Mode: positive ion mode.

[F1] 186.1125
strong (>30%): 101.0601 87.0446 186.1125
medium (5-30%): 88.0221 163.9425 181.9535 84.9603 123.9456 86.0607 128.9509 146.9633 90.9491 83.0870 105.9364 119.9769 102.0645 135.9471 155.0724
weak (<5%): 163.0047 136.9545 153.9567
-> Tentative composition C9H16NO3+. It comes off at 251 s.
Fragment ions: 186.1125: precursor | 101.0601: C5H9O2+ loss of C4H7NO | 87.0446: C4H7O2+ loss of C5H9NO | 86.0607: C4H8NO+

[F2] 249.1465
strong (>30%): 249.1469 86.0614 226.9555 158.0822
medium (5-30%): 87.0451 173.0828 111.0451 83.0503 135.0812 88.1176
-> Ion formula C13H22NaO3+; adduct and structure open. This ion alone may not settle the call. It comes off at 249 s.

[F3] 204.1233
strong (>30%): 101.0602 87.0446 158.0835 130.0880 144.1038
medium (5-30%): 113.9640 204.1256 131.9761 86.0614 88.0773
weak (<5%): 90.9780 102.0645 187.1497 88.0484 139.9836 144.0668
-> Tentative composition C9H18NO4+. This ion alone may not settle the call. It comes off at 253 s.
Fragment ions: 204.1256: precursor | 101.0602: C5H9O2+ | 87.0446: C4H7O2+

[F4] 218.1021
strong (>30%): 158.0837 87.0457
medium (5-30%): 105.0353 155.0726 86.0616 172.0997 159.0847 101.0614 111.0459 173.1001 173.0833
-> Tentative composition C9H16NO5+. This spectrum alone may not be enough to confirm it. Some main peaks are unassigned, so the spectrum may be mixed. It comes off at 245 s.

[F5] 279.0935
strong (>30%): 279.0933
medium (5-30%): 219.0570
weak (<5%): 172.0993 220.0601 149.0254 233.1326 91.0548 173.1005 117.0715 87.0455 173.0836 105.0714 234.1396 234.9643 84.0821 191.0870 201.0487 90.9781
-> Tentative composition C18H16OP+. A better scan would help confirm this. It comes off at 251 s.

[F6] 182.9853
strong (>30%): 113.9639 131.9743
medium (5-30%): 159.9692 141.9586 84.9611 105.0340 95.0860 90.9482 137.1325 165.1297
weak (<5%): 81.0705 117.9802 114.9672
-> Reads as inorganic or metal-containing ion. It comes off at 246 s.

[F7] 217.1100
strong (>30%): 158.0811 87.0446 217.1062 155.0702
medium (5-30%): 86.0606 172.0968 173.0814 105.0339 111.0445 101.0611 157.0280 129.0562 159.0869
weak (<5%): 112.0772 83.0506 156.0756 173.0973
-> Fragments with one fitting formula: 86.0606 C4H8NO+. It comes off at 246 s.

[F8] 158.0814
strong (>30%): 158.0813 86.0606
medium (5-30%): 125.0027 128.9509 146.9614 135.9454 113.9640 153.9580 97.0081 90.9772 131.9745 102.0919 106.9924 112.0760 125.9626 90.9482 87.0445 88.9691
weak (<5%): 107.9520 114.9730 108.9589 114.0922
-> Ion formula C7H12NO3+; adduct and structure open. This ion alone may not settle the call. It comes off at 253 s.

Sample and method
Organism: Zea mays
MS platform: Q-Exactive
Health: healthy
Method: Q-Exactive LC-MS/MS
Study: 3D-Maize I
Keywords: Maize, Metabolomics, LC-MS/MS
MassIVE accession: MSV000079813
